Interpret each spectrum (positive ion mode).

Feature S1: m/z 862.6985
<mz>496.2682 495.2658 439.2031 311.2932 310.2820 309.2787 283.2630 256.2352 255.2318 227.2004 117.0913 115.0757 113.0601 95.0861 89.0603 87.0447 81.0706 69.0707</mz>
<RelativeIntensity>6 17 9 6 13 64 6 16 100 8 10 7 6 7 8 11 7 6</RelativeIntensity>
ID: By mass alone: 89.0603 C4H9O2+, 87.0447 C4H7O2+, 81.0706 C6H9+, 69.0707 C5H9+. No confident formula. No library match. RT 3303 s.

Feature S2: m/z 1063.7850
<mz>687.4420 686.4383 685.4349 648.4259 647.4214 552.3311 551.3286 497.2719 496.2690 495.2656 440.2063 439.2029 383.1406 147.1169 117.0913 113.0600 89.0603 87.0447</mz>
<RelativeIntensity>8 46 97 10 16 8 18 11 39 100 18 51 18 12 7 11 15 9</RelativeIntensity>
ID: By mass alone: 89.0603 C4H9O2+, 87.0447 C4H7O2+. Possible markers: 89.0603 (polyethylene glycol unit). No confident formula. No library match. RT 3320 s.

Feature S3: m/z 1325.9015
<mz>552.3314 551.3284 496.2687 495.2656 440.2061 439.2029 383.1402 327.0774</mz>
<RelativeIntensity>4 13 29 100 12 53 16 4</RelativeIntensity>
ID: [2M+H]+ of C42H63O4P, probably Tris(2,4-di-tert-butylphenyl)phosphate, CC(C)(C)c1ccc(OP(=O)(Oc2ccc(C(C)(C)C)cc2C(C)(C)C)Oc2ccc(C(C)(C)C)cc2C(C)(C)C)c(C(C)(C)C)c1. Likely class: Organic phosphoric acids and derivatives. Another ion of the same compound would help confirm this. Confidence 0.77. RT 3332 s.

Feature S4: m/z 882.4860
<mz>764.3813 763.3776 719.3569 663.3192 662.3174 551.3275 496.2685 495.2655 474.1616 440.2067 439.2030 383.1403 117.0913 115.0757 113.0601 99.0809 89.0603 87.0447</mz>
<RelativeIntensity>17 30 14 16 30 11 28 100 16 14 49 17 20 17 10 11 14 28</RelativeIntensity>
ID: By mass alone: 89.0603 C4H9O2+, 87.0447 C4H7O2+. No confident formula. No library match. RT 3323 s.

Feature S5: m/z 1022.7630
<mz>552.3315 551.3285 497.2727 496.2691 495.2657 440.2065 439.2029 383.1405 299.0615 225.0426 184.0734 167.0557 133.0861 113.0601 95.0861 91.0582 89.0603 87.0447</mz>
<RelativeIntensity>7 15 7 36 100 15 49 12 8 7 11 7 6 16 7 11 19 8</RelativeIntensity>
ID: By mass alone: 89.0603 C4H9O2+, 87.0447 C4H7O2+. Possible markers: 89.0603 (polyethylene glycol unit). No confident formula. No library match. RT 3301 s.

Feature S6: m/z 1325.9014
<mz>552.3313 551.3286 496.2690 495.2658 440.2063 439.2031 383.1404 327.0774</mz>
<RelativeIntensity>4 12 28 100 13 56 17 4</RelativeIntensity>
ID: [2M+H]+ of C42H63O4P, probably Tris(2,4-di-tert-butylphenyl)phosphate, CC(C)(C)c1ccc(OP(=O)(Oc2ccc(C(C)(C)C)cc2C(C)(C)C)Oc2ccc(C(C)(C)C)cc2C(C)(C)C)c(C(C)(C)C)c1. Likely class: Organic phosphoric acids and derivatives. Another ion of the same compound would help confirm this. Confidence 0.77. RT 3310 s.

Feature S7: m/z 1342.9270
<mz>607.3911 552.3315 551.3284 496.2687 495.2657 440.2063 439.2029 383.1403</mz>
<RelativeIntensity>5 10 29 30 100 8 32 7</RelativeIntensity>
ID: [2M+NH4]+ of C42H63O4P, probably Tris(2,4-di-tert-butylphenyl)phosphate, CC(C)(C)c1ccc(OP(=O)(Oc2ccc(C(C)(C)C)cc2C(C)(C)C)Oc2ccc(C(C)(C)C)cc2C(C)(C)C)c(C(C)(C)C)c1. Likely class: Organic phosphoric acids and derivatives. Another ion of the same compound would help confirm this. Confidence 0.77. RT 3307 s.

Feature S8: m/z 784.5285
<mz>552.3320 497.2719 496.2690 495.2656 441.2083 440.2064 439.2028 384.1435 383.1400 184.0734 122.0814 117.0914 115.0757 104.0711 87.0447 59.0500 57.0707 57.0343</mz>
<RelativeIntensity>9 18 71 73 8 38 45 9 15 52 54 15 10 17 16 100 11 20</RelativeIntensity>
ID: By mass alone: 122.0814 C4H12NO3+, 104.0711 C4H10NO2+, 87.0447 C4H7O2+, 59.0500 C3H7O+, 57.0707 C4H9+, 57.0343 C3H5O+. No confident formula. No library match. RT 3330 s.

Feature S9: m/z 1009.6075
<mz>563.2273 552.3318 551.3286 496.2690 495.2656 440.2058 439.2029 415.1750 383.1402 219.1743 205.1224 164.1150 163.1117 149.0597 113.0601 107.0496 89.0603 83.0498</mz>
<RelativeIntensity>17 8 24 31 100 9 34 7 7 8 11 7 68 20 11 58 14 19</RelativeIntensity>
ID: By mass alone: 89.0603 C4H9O2+. No confident formula. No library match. RT 3337 s.

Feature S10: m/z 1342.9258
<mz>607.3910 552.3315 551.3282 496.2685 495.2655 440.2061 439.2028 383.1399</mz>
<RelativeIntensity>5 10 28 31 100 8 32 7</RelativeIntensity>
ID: [2M+NH4]+ of C42H63O4P, probably Tris(2,4-di-tert-butylphenyl)phosphate, CC(C)(C)c1ccc(OP(=O)(Oc2ccc(C(C)(C)C)cc2C(C)(C)C)Oc2ccc(C(C)(C)C)cc2C(C)(C)C)c(C(C)(C)C)c1. Another ion of the same compound would help confirm this. Confidence 0.77. RT 3317 s.

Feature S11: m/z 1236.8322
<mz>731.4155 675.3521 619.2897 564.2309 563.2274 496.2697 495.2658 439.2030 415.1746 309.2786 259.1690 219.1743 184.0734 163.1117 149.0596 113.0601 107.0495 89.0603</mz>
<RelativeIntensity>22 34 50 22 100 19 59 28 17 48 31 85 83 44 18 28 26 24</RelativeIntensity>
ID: By mass alone: 89.0603 C4H9O2+. Possible markers: 89.0603 (polyethylene glycol unit). No confident formula. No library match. RT 3340 s.

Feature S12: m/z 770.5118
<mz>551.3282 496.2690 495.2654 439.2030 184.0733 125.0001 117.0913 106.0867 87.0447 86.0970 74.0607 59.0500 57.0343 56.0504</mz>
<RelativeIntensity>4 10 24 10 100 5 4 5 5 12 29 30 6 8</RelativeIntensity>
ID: By mass alone: 86.0970 C5H12N+, 74.0607 C3H8NO+, 59.0500 C3H7O+, 57.0343 C3H5O+, 56.0504 C3H6N+. No confident formula. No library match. RT 3332 s.

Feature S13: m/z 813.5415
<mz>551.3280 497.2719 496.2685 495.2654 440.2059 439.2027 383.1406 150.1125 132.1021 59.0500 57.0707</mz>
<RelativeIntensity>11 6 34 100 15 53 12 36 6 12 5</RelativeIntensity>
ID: By mass alone: 150.1125 C6H16NO3+, 59.0500 C3H7O+. No confident formula. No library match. RT 3311 s.

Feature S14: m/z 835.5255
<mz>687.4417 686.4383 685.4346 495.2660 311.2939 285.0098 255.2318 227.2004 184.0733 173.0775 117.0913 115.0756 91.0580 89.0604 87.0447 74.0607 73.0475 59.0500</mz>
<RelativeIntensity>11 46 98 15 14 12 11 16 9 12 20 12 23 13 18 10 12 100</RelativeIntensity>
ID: By mass alone: 89.0604 C4H9O2+, 87.0447 C4H7O2+, 74.0607 C3H8NO+, 59.0500 C3H7O+. No confident formula. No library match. RT 3333 s.

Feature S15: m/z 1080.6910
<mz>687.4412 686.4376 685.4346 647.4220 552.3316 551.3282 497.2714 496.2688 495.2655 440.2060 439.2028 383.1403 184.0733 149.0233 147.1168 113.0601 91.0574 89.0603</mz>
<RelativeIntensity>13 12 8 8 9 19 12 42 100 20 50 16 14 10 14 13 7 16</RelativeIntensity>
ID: By mass alone: 89.0603 C4H9O2+. Possible markers: 89.0603 (polyethylene glycol unit). No confident formula. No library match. RT 3333 s.

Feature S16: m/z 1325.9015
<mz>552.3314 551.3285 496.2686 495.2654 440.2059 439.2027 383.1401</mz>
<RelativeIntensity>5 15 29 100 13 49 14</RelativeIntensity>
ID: [2M+H]+ of C42H63O4P, probably Tris(2,4-di-tert-butylphenyl)phosphate, CC(C)(C)c1ccc(OP(=O)(Oc2ccc(C(C)(C)C)cc2C(C)(C)C)Oc2ccc(C(C)(C)C)cc2C(C)(C)C)c(C(C)(C)C)c1. Likely class: Organic phosphoric acids and derivatives. Another ion of the same compound would help confirm this. Confidence 0.77. RT 3343 s.

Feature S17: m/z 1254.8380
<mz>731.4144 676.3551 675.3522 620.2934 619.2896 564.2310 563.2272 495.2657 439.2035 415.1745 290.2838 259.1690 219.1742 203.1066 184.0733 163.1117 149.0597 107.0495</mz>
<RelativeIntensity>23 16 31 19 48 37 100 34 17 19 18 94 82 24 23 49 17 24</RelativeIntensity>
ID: No confident formula. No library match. RT 3344 s.

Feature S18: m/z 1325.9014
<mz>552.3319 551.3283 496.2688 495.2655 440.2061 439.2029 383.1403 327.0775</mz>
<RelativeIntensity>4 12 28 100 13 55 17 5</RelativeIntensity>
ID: [2M+H]+ of C42H63O4P, probably Tris(2,4-di-tert-butylphenyl)phosphate, CC(C)(C)c1ccc(OP(=O)(Oc2ccc(C(C)(C)C)cc2C(C)(C)C)Oc2ccc(C(C)(C)C)cc2C(C)(C)C)c(C(C)(C)C)c1. Likely class: Organic phosphoric acids and derivatives. Another ion of the same compound would help confirm this. Confidence 0.77. RT 3321 s.

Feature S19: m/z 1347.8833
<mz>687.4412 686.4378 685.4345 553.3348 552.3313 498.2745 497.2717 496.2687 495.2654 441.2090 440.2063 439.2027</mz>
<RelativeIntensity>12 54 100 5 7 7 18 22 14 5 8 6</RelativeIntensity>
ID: The ion is C84H126NaO8P2+. Another ion of the same compound would help confirm this. Some main peaks are unassigned, so the spectrum may be mixed. RT 3322 s.

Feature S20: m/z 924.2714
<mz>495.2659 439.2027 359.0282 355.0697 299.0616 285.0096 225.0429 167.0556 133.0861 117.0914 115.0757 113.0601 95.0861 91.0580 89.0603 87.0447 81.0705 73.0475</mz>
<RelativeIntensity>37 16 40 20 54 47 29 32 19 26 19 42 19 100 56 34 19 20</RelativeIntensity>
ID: By mass alone: 89.0603 C4H9O2+, 87.0447 C4H7O2+, 81.0705 C6H9+. Possible markers: 89.0603 (polyethylene glycol unit). No confident formula. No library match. RT 3343 s.

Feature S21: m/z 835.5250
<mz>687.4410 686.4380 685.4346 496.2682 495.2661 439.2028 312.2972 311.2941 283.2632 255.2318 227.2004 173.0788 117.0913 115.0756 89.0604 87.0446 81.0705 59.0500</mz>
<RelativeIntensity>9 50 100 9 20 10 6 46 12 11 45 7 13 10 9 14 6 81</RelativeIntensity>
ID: By mass alone: 89.0604 C4H9O2+, 87.0446 C4H7O2+, 81.0705 C6H9+, 59.0500 C3H7O+. No confident formula. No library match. RT 3322 s.

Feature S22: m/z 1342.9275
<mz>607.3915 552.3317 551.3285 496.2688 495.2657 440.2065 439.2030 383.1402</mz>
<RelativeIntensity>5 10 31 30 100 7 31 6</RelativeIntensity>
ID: [2M+NH4]+ of C42H63O4P, probably Tris(2,4-di-tert-butylphenyl)phosphate, CC(C)(C)c1ccc(OP(=O)(Oc2ccc(C(C)(C)C)cc2C(C)(C)C)Oc2ccc(C(C)(C)C)cc2C(C)(C)C)c(C(C)(C)C)c1. Likely class: Organic phosphoric acids and derivatives. Another ion of the same compound would help confirm this. Confidence 0.77. RT 3339 s.

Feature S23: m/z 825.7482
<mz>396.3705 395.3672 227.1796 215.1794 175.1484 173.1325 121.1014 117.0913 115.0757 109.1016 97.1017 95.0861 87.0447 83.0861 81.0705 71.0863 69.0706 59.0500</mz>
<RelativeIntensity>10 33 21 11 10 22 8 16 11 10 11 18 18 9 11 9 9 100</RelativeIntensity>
<ion>"" "C29H47+" "C17H23+" "C16H23+" "C13H19+" "C13H17+" "C9H13+" "C6H13O2+" "C6H11O2+" "C8H13+" "C7H13+" "C7H11+" "C4H7O2+" "C6H11+" "C6H9+" "C5H11+" "C5H9+" "C3H7O+"</ion>
ID: Tentative composition C58H97O2+. Confidence 0.77. RT 3302 s.

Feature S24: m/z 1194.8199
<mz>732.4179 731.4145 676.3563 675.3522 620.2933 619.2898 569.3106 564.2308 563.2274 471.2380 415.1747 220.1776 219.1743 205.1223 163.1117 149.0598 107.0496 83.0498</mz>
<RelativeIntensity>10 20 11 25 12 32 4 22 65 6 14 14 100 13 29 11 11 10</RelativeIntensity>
<ion>"" "C44H59O9+" "" "C40H51O9+" "" "" "" "" "" "" "" "" "C15H23O+ from *Cc1cc(C(C)(C)C)c(O)c(C(C)(C)C)c1" "C13H17O2+" "C11H15O+" "C9H9O2+" "C7H7O+ hydroxybenzyl" "C5H7O+"</ion>
ID: [M+NH4]+ of C73H108O12, probably Antioxidant 1010, CC(C)(C)c1cc(CCC(=O)OCC(COC(=O)CCc2cc(C(C)(C)C)c(O)c(C(C)(C)C)c2)(COC(=O)CCc2cc(C(C)(C)C)c(O)c(C(C)(C)C)c2)COC(=O)CCc2cc(C(C)(C)C)c(O)c(C(C)(C)C)c2)cc(C(C)(C)C)c1O. Confidence 0.82. RT 3341 s.
Possible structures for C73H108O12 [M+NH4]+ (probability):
  Antioxidant 1010, CC(C)(C)c1cc(CCC(=O)OCC(COC(=O)CCc2cc(C(C)(C)C)c(O)c(C(C)(C)C)c2)(COC(=O)CCc2cc(C(C)(C)C)c(O)c(C(C)(C)C)c2)COC(=O)CCc2cc(C(C)(C)C)c(O)c(C(C)(C)C)c2)cc(C(C)(C)C)c1O 0.82
  not listed 0.18

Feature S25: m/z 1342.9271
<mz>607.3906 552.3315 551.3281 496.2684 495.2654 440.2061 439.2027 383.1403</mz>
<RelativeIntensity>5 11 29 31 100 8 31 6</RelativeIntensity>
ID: [2M+NH4]+ of C42H63O4P, probably Tris(2,4-di-tert-butylphenyl)phosphate, CC(C)(C)c1ccc(OP(=O)(Oc2ccc(C(C)(C)C)cc2C(C)(C)C)Oc2ccc(C(C)(C)C)cc2C(C)(C)C)c(C(C)(C)C)c1. Likely class: Organic phosphoric acids and derivatives. Another ion of the same compound would help confirm this. Confidence 0.77. RT 3328 s.

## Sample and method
Organism or sample type: Theonella swinhoei
Acquired on: Q Exactive
Strain: yellow chemotype
Study: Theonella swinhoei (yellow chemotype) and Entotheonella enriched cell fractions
